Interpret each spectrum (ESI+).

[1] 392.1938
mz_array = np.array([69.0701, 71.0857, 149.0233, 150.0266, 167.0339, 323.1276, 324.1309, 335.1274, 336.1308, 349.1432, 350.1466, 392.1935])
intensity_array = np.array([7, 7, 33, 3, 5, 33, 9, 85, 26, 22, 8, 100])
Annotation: By mass alone: 71.0857 C5H11+, 69.0701 C5H9+. Retention time: 61.7 min.

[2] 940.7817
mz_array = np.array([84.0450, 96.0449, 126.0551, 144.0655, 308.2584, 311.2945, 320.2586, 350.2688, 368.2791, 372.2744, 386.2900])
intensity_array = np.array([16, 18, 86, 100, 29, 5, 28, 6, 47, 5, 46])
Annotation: By mass alone: 144.0655 C6H10NO3+, 96.0449 C5H6NO+, 84.0450 C4H6NO+. Possible markers: 84.0450 (glutamate or glutamine fragment). Retention time: 61.7 min.

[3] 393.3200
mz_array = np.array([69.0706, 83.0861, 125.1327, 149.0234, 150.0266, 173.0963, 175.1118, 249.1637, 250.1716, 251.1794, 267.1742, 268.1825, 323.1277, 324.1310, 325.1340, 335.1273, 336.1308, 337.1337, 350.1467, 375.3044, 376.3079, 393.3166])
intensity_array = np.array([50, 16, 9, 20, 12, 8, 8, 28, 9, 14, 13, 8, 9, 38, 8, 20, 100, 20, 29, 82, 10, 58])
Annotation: By mass alone: 125.1327 C9H17+, 83.0861 C6H11+, 69.0706 C5H9+. Retention time: 61.6 min.

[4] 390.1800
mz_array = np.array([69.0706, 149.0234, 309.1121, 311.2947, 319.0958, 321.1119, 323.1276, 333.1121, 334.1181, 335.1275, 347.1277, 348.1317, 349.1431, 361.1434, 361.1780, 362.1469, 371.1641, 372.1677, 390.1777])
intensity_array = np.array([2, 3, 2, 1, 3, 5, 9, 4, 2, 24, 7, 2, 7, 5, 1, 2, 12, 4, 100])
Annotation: Formula candidates: C23H24N3O3+ 0.13. By mass alone: 69.0706 C5H9+. Retention time: 61.9 min.

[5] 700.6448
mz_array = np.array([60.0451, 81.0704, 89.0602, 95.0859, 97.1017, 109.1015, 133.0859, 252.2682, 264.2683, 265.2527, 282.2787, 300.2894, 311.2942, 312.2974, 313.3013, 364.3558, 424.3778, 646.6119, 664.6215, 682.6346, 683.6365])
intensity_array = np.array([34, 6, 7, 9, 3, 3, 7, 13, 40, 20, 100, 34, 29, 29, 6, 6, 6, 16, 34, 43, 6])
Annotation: C42H86NO6+; most likely C42H85NO6 as [M+H]+. No structure assigned. Retention time: 62.5 min.
Peak formulas, by exact mass: 682.6346 = C42H84NO5+ | 646.6119 = C42H80NO3+ | 311.2942 = C20H39O2+ | 300.2894 = C18H38NO2+ | 282.2787 = C18H36NO+ | 265.2527 = C18H33O+ | 264.2683 = C18H34N+ | 252.2682 = C17H34N+ | 95.0859 = C7H11+ | 81.0704 = C6H9+ | 60.0451 = C2H6NO+

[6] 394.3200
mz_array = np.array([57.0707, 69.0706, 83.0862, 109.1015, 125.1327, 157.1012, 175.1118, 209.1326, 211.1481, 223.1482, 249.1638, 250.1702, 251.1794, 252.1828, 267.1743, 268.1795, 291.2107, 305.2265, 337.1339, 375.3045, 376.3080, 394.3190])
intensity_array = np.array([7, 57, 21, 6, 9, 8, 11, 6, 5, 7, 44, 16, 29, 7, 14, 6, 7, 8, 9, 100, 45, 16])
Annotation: By mass alone: 157.1012 C12H13+, 125.1327 C9H17+, 109.1015 C8H13+, 83.0862 C6H11+, 69.0706 C5H9+, 57.0707 C4H9+. Retention time: 61.2 min.

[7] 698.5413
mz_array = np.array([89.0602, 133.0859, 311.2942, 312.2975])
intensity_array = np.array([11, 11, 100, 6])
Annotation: [M+NH4]+ of C36H72O11; a weak lead is CCCCCCCCCCCCCCCCCC(=O)OCCOCCOCCOCCOCCOCCOCCOCCOCCO or something close to it. Retention time: 61.8 min.
Peak formulas, by exact mass: 311.2942 = C20H39O2+ | 133.0859 = C6H13O3+ | 89.0602 = C4H9O2+
Ranked candidates for C36H72O11 [M+NH4]+: CCCCCCCCCCCCCCCCCC(=O)OCCOCCOCCOCCOCCOCCOCCOCCOCCO (0.60) | something else (0.40)

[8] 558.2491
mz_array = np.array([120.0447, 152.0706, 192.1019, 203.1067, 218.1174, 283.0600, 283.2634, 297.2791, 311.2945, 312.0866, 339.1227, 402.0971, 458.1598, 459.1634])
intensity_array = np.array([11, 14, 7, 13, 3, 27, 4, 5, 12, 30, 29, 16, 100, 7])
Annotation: Formula candidates: C26H41NO10P+ 0.12. Retention time: 61.9 min.

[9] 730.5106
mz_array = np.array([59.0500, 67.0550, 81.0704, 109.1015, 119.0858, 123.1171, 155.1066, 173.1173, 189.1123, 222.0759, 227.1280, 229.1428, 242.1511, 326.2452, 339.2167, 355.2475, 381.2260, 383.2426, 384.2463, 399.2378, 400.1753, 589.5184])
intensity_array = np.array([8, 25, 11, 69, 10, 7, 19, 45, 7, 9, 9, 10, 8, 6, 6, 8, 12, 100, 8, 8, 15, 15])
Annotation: Formula candidates: C39H72NO11+ 0.64. Assuming C39H72NO11+: assigned ions: 589.5184 C38H69O4+, 400.1753 C22H26NO6+, 399.2378 C21H35O7+, 383.2426 C21H35O6+, 355.2475 C20H35O5+, 339.2167 C19H31O5+, 227.1280 C12H19O4+, 222.0759 C11H12NO4+, 189.1123 C9H17O4+, 173.1173 C9H17O3+, 155.1066 C9H15O2+, 123.1171 C9H15+, 119.0858 C9H11+, 109.1015 C8H13+, 81.0704 C6H9+, 67.0550 C5H7+, 59.0500 C3H7O+. Retention time: 62.0 min.

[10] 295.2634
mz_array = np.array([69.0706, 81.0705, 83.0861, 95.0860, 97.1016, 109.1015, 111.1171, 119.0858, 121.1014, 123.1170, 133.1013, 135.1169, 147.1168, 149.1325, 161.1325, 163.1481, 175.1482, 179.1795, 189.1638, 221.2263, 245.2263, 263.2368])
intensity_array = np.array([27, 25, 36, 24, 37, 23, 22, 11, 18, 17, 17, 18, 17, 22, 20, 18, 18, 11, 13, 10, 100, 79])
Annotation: C19H35O2+; most likely C19H34O2 as [M+H]+. No structure assigned. Retention time: 61.9 min.
Peak formulas, by exact mass: 263.2368 = C18H31O+ | 245.2263 = C18H29+ | 221.2263 = C16H29+ | 179.1795 = C13H23+ | 163.1481 = C12H19+ | 161.1325 = C12H17+ | 149.1325 = C11H17+ | 147.1168 = C11H15+ | 135.1169 = C10H15+ | 133.1013 = C10H13+ | 123.1170 = C9H15+ | 121.1014 = C9H13+ | 119.0858 = C9H11+ | 111.1171 = C8H15+ | 109.1015 = C8H13+ | 97.1016 = C7H13+ | 95.0860 = C7H11+ | 83.0861 = C6H11+ | 81.0705 = C6H9+ | 69.0706 = C5H9+

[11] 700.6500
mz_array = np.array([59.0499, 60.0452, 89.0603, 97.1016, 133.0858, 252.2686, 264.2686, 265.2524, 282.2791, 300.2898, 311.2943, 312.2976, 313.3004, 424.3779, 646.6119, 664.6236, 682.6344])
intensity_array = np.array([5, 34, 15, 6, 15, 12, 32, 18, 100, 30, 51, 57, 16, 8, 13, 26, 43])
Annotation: By mass alone: 97.1016 C7H13+, 89.0603 C4H9O2+, 60.0452 C2H6NO+, 59.0499 C3H7O+. Possible markers: 89.0603 (polyethylene glycol unit). Retention time: 62.2 min.

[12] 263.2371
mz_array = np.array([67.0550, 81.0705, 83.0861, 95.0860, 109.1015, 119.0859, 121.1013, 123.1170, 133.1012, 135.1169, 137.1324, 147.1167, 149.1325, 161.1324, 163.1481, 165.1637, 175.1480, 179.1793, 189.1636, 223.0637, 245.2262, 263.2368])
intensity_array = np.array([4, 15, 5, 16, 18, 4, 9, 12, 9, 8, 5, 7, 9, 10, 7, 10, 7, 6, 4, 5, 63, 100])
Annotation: Composition C18H31O+; not identified further. Likely class: Fatty Acyls. Retention time: 61.7 min.
Peak formulas, by exact mass: 263.2368 = precursor | 245.2262 = C18H29+ | 189.1636 = C14H21+ | 179.1793 = C13H23+ | 175.1480 = C13H19+ | 165.1637 = C12H21+ | 163.1481 = C12H19+ | 161.1324 = C12H17+ | 149.1325 = C11H17+ | 147.1167 = C11H15+ | 137.1324 = C10H17+ | 135.1169 = C10H15+ | 133.1012 = C10H13+ | 123.1170 = C9H15+ | 121.1013 = C9H13+ | 119.0859 = C9H11+ | 109.1015 = C8H13+ | 95.0860 = C7H11+ | 83.0861 = C6H11+ | 81.0705 = C6H9+ | 67.0550 = C5H7+

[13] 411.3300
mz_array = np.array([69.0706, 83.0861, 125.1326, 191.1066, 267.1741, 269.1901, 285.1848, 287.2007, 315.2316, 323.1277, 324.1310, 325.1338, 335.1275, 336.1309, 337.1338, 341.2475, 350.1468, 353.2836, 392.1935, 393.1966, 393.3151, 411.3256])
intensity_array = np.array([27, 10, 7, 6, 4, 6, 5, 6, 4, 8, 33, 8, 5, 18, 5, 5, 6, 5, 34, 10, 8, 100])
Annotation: By mass alone: 125.1326 C9H17+, 83.0861 C6H11+, 69.0706 C5H9+. Retention time: 61.7 min.

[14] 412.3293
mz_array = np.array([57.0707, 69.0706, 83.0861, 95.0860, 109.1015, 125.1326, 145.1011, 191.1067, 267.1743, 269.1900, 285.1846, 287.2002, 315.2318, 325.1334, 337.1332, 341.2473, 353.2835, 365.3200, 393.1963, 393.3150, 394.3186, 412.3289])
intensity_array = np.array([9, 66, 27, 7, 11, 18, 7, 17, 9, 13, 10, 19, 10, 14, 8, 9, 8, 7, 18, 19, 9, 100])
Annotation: Tentative composition C28H43O2+. What was isolated is the M+1 isotope of that ion. Retention time: 61.7 min.

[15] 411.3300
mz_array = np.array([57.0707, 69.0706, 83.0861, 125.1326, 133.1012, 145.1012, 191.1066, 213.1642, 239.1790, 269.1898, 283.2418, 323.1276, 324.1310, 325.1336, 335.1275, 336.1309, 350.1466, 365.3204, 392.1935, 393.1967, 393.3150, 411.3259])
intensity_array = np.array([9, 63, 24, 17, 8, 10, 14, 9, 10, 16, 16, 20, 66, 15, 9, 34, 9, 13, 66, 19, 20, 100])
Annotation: By mass alone: 145.1012 C11H13+, 133.1012 C10H13+, 125.1326 C9H17+, 83.0861 C6H11+, 69.0706 C5H9+, 57.0707 C4H9+. Retention time: 62.3 min.

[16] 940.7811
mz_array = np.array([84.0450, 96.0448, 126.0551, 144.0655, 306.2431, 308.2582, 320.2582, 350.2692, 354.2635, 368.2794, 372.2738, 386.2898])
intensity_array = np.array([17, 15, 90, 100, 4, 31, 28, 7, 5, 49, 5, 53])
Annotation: By mass alone: 144.0655 C6H10NO3+, 96.0448 C5H6NO+, 84.0450 C4H6NO+. Possible markers: 84.0450 (glutamate or glutamine fragment). Retention time: 62.6 min.

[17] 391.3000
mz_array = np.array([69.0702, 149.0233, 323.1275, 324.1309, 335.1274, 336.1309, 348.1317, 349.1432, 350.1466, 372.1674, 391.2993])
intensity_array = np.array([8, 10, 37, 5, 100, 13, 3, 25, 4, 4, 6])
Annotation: Tentative composition C28H39O+. This ion alone may not settle the call. Retention time: 61.3 min.

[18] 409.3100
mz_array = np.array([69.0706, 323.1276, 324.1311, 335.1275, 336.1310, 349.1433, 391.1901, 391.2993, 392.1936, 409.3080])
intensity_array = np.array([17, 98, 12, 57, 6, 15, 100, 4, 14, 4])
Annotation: Tentative composition C28H41O2+. This ion alone may not settle the call. Some main peaks are unassigned, so the spectrum may be mixed. Retention time: 61.5 min.

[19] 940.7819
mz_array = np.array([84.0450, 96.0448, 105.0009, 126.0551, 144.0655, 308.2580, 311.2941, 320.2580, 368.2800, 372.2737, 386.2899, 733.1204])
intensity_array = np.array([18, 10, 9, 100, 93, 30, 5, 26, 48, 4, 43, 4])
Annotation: By mass alone: 144.0655 C6H10NO3+, 96.0448 C5H6NO+, 84.0450 C4H6NO+. Possible markers: 84.0450 (glutamate or glutamine fragment). Retention time: 62.0 min.

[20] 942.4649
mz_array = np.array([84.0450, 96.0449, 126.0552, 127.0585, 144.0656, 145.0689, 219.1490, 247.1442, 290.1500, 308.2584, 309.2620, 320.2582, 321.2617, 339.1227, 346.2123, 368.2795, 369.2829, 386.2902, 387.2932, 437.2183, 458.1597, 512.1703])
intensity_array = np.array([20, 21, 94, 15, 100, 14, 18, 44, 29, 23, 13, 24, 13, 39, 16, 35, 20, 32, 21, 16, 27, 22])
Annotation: By mass alone: 144.0656 C6H10NO3+, 96.0449 C5H6NO+, 84.0450 C4H6NO+. Possible markers: 84.0450 (glutamate or glutamine fragment). Retention time: 61.4 min.

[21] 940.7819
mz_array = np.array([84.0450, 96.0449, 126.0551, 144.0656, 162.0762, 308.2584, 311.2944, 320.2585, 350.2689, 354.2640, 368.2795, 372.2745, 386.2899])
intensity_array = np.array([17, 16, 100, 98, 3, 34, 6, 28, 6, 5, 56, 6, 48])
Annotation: By mass alone: 144.0656 C6H10NO3+, 96.0449 C5H6NO+, 84.0450 C4H6NO+. Possible markers: 84.0450 (glutamate or glutamine fragment). Retention time: 61.4 min.

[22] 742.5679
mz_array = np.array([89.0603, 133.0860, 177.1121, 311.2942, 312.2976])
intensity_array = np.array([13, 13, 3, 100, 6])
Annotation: [M+NH4]+ of C38H76O12; a weak lead is CCCCCCCCCCCCCCCCCC(=O)OCCOCCOCCOCCOCCOCCOCCOCCOCCOCCO or something close to it. Retention time: 62.0 min.
Peak formulas, by exact mass: 311.2942 = C20H39O2+ | 133.0860 = C6H13O3+ | 89.0603 = C4H9O2+
Ranked candidates for C38H76O12 [M+NH4]+: CCCCCCCCCCCCCCCCCC(=O)OCCOCCOCCOCCOCCOCCOCCOCCOCCOCCO (0.69) | something else (0.31)

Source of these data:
Source: Aspergillus nidulans
Mass spectrometer: Q Exactive
Study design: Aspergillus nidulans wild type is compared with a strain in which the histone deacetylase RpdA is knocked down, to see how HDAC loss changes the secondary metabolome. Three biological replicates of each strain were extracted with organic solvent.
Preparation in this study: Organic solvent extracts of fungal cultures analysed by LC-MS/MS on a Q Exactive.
Strain: FGSC A4
Genotype: wild type
Extract: organic solvent extract
Project: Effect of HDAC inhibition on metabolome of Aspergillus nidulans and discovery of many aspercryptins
